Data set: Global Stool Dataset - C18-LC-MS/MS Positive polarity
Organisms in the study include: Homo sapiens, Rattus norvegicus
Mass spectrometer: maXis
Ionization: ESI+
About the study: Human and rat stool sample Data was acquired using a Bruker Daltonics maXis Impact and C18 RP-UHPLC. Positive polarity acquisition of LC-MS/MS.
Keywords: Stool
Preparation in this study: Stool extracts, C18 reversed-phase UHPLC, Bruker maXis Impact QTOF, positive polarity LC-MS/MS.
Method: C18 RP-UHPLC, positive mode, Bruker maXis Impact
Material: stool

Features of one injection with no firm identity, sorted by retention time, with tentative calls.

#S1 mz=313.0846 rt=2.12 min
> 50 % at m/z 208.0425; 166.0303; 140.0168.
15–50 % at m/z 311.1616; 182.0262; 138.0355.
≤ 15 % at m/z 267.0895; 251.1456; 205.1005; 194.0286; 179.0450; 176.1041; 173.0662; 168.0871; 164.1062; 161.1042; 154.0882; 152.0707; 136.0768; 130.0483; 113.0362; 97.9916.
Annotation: Ion formula probably C13H17N2O5S+.

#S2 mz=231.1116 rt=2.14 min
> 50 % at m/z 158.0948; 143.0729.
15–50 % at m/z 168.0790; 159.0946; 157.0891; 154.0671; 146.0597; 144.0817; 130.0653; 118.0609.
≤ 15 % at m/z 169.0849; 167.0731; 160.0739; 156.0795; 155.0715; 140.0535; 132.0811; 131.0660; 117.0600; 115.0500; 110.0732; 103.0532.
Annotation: Likely Tetrahydroharman-3-carboxylic acid, CC1NC(C(=O)O)Cc2c1[nH]c1ccccc21 (C13H14N2O2, [M+H]+). Likely class: Harmala alkaloids. (p = 0.71).
Annotated peaks: m/z 168.0790 C12H10N+ loss of CH5NO2 | m/z 167.0731 C12H9N+• | m/z 157.0891 C11H11N+• | m/z 156.0795 C11H10N+ loss of C2H5NO2 | m/z 146.0597 C9H8NO+ loss of C4H7NO | m/z 143.0729 C10H9N+• | m/z 132.0811 C9H10N+ loss of C4H5NO2 | m/z 130.0653 C9H8N+ indolylmethyl (quinolinium) | m/z 115.0500 C4H7N2O2+ | m/z 103.0532 C8H7+
Structure candidates for C13H14N2O2 [M+H]+, most likely first: Tetrahydroharman-3-carboxylic acid, CC1NC(C(=O)O)Cc2c1[nH]c1ccccc21: 0.71 | CC1c2c([nH]c3ccccc23)CNC1C(=O)O: 0.04 | something else: 0.25

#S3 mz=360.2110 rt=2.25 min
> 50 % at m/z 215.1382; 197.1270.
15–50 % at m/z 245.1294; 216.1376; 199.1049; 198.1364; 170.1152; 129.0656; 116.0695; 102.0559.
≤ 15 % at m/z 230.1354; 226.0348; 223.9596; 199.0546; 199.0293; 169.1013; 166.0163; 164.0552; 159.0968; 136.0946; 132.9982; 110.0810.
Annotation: Ion C16H30N3O6+, likely [M+H]+ of C16H29N3O6; structure open. A better scan would help confirm this. (p = 0.86).
Annotated peaks: m/z 245.1294 C14H17N2O2+ | m/z 216.1376 C14H18NO+ | m/z 215.1382 C10H19N2O3+ | m/z 197.1270 C10H17N2O2+ | m/z 169.1013 C13H13+ | m/z 164.0552 C5H10NO5+ | m/z 129.0656 C5H9N2O2+ | m/z 116.0695 C5H10NO2+

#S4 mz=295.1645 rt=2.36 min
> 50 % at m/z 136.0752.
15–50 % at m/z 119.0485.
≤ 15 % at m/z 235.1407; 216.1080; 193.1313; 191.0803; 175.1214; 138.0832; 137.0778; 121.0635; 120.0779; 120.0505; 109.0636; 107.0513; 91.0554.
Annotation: [M+H]+ of C15H22N2O4; probably H-Tyr-Leu-OH, CC(C)CC(NC(=O)C(N)Cc1ccc(O)cc1)C(=O)O or a near isomer. Likely class: Carboxylic acids and derivatives. (p = 0.76).
Annotated peaks: m/z 191.0803 C10H11N2O2+ | m/z 175.1214 C11H15N2+ | m/z 136.0752 C8H10NO+ | m/z 121.0635 C8H9O+ | m/z 119.0485 C8H7O+ | m/z 109.0636 C7H9O+
Structure candidates for C15H22N2O4 [M+H]+, most likely first: H-Tyr-Ile-OH, CCC(C)C(NC(=O)C(N)Cc1ccc(O)cc1)C(=O)O: 0.06 | H-Tyr-Leu-OH, CC(C)CC(NC(=O)C(N)Cc1ccc(O)cc1)C(=O)O: 0.06 | something else: 0.88

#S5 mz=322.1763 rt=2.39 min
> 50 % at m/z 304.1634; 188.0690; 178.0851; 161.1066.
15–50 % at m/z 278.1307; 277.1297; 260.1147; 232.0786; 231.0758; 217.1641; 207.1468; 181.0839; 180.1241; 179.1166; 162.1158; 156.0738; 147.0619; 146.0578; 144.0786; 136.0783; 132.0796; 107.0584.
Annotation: Ion formula probably C16H24N3O4+. (p = 0.66).
Annotated peaks: m/z 304.1634 C16H22N3O3+ loss of H2O | m/z 277.1297 C15H19NO4+• | m/z 260.1147 C14H16N2O3+• | m/z 188.0690 C11H10NO2+ | m/z 181.0839 C8H11N3O2+• | m/z 180.1241 C10H16N2O+• | m/z 179.1166 C10H15N2O+ | m/z 178.0851 C10H12NO2+ | m/z 161.1066 C10H13N2+ | m/z 132.0796 C9H10N+

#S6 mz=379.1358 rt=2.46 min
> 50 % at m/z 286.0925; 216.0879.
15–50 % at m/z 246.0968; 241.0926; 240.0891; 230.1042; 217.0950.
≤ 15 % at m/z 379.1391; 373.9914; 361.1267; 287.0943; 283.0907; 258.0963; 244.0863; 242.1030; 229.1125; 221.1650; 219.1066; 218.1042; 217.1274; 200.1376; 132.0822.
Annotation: Ion C15H19N6O6+, likely [M+H]+ of C15H18N6O6; structure open. A better scan would help confirm this. (p = 0.85).
Annotated peaks: m/z 379.1391 C15H19N6O6+ (precursor) | m/z 361.1267 C15H17N6O5+ loss of H2O | m/z 286.0925 C13H12N5O3+ loss of C2H7NO3 | m/z 283.0907 C12H15N2O6+ loss of C3H4N4 | m/z 241.0926 C9H13N4O4+ | m/z 219.1066 C7H15N4O4+ | m/z 216.0879 C10H10N5O+
Structure candidates for C15H18N6O6 [M+H]+, most likely first: COC(=O)NC(C(=O)O)C(O)Cc1c(C)nc2n(C)c3nc[nH]c3c(=O)n12 (in silico): 0.18 | something else: 0.82

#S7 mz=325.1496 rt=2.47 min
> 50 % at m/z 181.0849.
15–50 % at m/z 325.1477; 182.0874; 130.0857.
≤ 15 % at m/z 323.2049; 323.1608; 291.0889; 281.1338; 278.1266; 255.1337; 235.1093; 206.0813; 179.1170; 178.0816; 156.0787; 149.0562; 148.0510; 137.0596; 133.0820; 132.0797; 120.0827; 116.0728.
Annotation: Ion formula probably C14H21N4O5+. A better scan would help confirm this. (p = 0.78).
Annotated peaks: m/z 325.1477 C14H21N4O5+ (precursor) | m/z 255.1337 C12H19N2O4+ loss of C2H2N2O | m/z 206.0813 C11H12NO3+ | m/z 181.0849 C10H13O3+ | m/z 179.1170 C10H15N2O+ | m/z 178.0816 C5H12N3O4+ | m/z 149.0562 C4H9N2O4+ | m/z 148.0510 C7H6N3O+ | m/z 137.0596 C8H9O2+ | m/z 132.0797 C9H10N+ | m/z 130.0857 C6H12NO2+

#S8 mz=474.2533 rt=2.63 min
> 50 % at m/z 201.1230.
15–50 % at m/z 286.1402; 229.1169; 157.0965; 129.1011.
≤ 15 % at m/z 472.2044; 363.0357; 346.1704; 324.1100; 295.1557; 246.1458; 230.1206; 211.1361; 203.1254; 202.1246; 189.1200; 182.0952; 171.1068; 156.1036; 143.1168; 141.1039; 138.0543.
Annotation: Ion C20H36N5O8+, likely [M+H]+ of C20H35N5O8; structure open. A better scan would help confirm this. (p = 0.84).
Annotated peaks: m/z 346.1704 C13H24N5O6+ | m/z 229.1169 C10H17N2O4+ | m/z 201.1230 C9H17N2O3+ | m/z 182.0952 C13H12N+ | m/z 157.0965 C7H13N2O2+ | m/z 143.1168 C7H15N2O+ | m/z 138.0543 C7H8NO2+ | m/z 129.1011 C6H13N2O+

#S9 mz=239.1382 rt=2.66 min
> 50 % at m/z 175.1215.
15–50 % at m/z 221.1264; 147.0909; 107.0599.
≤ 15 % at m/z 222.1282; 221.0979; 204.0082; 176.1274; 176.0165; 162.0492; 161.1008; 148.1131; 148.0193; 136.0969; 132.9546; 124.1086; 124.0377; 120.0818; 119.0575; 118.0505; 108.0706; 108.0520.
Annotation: Ion formula probably C12H19N2O3+. (p = 0.58).
Annotated peaks: m/z 221.1264 C12H17N2O2+ loss of H2O | m/z 175.1215 C11H15N2+ loss of CH2O2 + H2O | m/z 147.0909 C9H11N2+ loss of C3H8O3 | m/z 136.0969 C5H14NO3+ | m/z 118.0505 C4H8NO3+ | m/z 107.0599 C6H7N2+

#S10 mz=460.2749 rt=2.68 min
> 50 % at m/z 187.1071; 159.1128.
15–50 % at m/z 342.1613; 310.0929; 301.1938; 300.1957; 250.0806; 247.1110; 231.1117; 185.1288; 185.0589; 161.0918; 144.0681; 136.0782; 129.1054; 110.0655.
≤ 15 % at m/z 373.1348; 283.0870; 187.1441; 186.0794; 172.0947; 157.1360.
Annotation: Ion formula probably C20H38N5O7+. A better scan would help confirm this. (p = 0.70).
Annotated peaks: m/z 250.0806 C11H12N3O4+ | m/z 231.1117 C13H15N2O2+ | m/z 187.1441 C9H19N2O2+ | m/z 187.1071 C8H15N2O3+ | m/z 186.0794 C11H10N2O+• | m/z 185.1288 C9H17N2O2+ | m/z 185.0589 C12H9O2+ | m/z 161.0918 C6H13N2O3+ | m/z 159.1128 C7H15N2O2+ | m/z 144.0681 C9H8N2+•

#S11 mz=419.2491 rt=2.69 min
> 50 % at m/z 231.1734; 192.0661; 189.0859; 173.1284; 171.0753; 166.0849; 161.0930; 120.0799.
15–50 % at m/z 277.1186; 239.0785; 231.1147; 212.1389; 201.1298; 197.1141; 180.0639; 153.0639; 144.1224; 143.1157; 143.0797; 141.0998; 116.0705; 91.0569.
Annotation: Composition C18H35N4O7+; not identified further. A better scan would help confirm this. (p = 0.94).
Annotated peaks: m/z 231.1734 C16H23O+ | m/z 212.1389 C10H18N3O2+ | m/z 197.1141 C9H15N3O2+• | m/z 192.0661 C10H10NO3+ | m/z 189.0859 C7H13N2O4+ | m/z 173.1284 C8H17N2O2+ | m/z 171.0753 C7H11N2O3+ | m/z 166.0849 C9H12NO2+ | m/z 120.0799 C8H10N+ | m/z 116.0705 C5H10NO2+

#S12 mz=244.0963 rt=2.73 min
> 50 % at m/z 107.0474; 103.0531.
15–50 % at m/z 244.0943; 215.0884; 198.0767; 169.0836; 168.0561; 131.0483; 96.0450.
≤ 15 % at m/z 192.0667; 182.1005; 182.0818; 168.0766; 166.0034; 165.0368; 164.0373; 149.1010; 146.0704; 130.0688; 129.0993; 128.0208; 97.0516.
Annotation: Ion formula probably C14H14NO3+. Some main peaks are unassigned, so the spectrum may be mixed.

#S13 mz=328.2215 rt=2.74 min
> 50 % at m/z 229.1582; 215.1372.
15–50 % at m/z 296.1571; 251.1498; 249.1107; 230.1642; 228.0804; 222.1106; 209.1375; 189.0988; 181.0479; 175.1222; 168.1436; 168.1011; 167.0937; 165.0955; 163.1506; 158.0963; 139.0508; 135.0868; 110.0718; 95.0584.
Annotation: Ion formula probably C16H30N3O4+. A better scan would help confirm this.

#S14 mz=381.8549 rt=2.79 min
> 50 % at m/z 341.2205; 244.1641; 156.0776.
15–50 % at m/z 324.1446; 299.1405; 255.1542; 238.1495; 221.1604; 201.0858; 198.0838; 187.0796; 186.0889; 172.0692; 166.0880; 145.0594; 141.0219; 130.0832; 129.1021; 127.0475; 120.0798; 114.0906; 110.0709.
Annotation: Fragments with one fitting formula: 145.0594 C5H9N2O3+, 120.0798 C8H10N+.

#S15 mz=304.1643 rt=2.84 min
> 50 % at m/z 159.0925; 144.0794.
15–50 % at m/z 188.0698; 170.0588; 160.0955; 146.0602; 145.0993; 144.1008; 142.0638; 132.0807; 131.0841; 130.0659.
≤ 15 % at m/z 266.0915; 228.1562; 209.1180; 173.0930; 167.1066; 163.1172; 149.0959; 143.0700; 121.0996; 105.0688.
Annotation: Ion formula probably C16H22N3O3+. Likely class: Carboxylic acids and derivatives. (p = 0.58).
Annotated peaks: m/z 209.1180 C12H17O3+ loss of C4H5N3 | m/z 188.0698 C11H10NO2+ | m/z 170.0588 C11H8NO+ | m/z 167.1066 C10H15O2+ | m/z 149.0959 C10H13O+ | m/z 146.0602 C9H8NO+ | m/z 144.1008 C7H14NO2+ | m/z 144.0794 C10H10N+ | m/z 142.0638 C10H8N+ | m/z 132.0807 C9H10N+ | m/z 131.0841 C10H11+ | m/z 105.0688 C8H9+
Structure candidates for C16H21N3O3 [M+H]+, most likely first: tryptophylvaline, CC(C)C(NC(=O)C(N)Cc1c[nH]c2ccccc12)C(=O)O: 0.19 | 2-(2-aminopentanoylamino)-3-(1H-indol-3-yl)propanoic acid, CCCC(N)C(=O)NC(Cc1c[nH]c2ccccc12)C(=O)O: 0.05 | Val-trp, CC(C)C(N)C(=O)NC(Cc1c[nH]c2ccccc12)C(=O)O: 0.05 | something else: 0.71

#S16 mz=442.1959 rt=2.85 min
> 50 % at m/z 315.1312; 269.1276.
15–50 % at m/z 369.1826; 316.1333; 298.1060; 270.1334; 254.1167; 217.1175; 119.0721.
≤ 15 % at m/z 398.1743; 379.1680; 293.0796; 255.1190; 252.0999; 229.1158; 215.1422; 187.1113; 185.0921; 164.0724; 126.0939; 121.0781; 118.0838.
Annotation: Ion formula probably C23H28N3O6+. A better scan would help confirm this. (p = 0.71).
Annotated peaks: m/z 315.1312 C17H19N2O4+ | m/z 298.1060 C17H16NO4+ | m/z 293.0796 C18H13O4+ | m/z 270.1334 C13H20NO5+ | m/z 269.1276 C16H17N2O2+ | m/z 254.1167 C16H16NO2+ | m/z 252.0999 C16H14NO2+ | m/z 217.1175 C9H17N2O4+ | m/z 215.1422 C15H19O+ | m/z 187.1113 C13H15O+ | m/z 185.0921 C8H13N2O3+ | m/z 119.0721 C8H9N+•

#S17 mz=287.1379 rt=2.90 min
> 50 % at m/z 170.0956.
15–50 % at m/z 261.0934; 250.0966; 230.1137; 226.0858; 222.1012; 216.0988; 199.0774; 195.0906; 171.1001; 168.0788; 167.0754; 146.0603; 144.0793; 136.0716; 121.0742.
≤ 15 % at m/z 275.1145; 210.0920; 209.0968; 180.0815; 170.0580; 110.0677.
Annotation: Ion formula probably C16H19N2O3+.

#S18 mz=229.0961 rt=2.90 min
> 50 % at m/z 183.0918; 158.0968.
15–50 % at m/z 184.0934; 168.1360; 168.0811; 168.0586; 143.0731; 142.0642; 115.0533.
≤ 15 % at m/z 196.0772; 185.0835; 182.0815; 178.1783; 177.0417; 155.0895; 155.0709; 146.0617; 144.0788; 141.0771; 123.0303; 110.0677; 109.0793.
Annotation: Ion formula probably C13H13N2O2+. (p = 0.53).
Annotated peaks: m/z 183.0918 C12H11N2+ loss of CH2O2 | m/z 168.0811 C12H10N+ loss of CH3NO2 | m/z 158.0968 C11H12N+ loss of C2HNO2 | m/z 143.0731 C10H9N+• | m/z 142.0642 C10H8N+ loss of C3H5NO2 | m/z 115.0533 C9H7+

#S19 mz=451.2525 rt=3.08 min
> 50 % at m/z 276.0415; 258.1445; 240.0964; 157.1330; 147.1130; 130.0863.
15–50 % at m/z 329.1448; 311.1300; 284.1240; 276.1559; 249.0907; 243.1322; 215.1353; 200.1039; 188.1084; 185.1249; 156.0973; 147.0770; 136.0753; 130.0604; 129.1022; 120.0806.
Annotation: Fragments with one fitting formula: 130.0863 C6H12NO2+, 129.1022 C6H13N2O+, 120.0806 C8H10N+.

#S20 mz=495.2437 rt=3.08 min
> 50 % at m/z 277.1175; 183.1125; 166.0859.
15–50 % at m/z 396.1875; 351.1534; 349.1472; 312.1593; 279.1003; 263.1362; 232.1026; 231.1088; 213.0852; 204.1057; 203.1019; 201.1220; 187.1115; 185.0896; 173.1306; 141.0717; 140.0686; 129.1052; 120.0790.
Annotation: Ion formula probably C23H35N4O8+. (p = 0.56).
Annotated peaks: m/z 396.1875 C19H28N2O7+• | m/z 351.1534 C17H23N2O6+ | m/z 312.1593 C19H22NO3+ | m/z 277.1175 C14H17N2O4+ | m/z 231.1088 C8H15N4O4+ | m/z 213.0852 C9H13N2O4+ | m/z 203.1019 C8H15N2O4+ | m/z 201.1220 C9H17N2O3+ | m/z 187.1115 C13H15O+ | m/z 183.1125 C9H15N2O2+ | m/z 166.0859 C9H12NO2+ | m/z 140.0686 C5H8N4O+•

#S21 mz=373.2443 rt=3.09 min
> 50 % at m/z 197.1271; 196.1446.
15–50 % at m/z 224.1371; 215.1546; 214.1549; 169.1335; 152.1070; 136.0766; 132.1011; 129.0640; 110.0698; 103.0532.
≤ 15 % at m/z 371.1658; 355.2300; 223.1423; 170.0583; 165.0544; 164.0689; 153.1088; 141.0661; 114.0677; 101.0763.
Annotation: Ion formula probably C17H33N4O5+. (p = 0.55).
Annotated peaks: m/z 224.1371 C11H18N3O2+ | m/z 223.1423 C12H19N2O2+ | m/z 215.1546 C14H19N2+ | m/z 214.1549 C10H20N3O2+ | m/z 197.1271 C10H17N2O2+ | m/z 196.1446 C10H18N3O+ | m/z 169.1335 C9H17N2O+ | m/z 165.0544 C9H9O3+ | m/z 164.0689 C7H8N4O+• | m/z 152.1070 C9H14NO+ | m/z 141.0661 C6H9N2O2+ | m/z 132.1011 C6H14NO2+ | m/z 110.0698 C5H8N3+ | m/z 103.0532 C8H7+

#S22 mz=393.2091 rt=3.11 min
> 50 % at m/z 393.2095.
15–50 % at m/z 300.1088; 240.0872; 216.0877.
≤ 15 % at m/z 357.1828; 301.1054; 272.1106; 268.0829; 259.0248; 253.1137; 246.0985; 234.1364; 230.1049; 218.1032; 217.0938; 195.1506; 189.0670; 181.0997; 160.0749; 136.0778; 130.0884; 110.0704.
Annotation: Ion formula probably C16H34NaO9+. This ion alone may not settle the call.
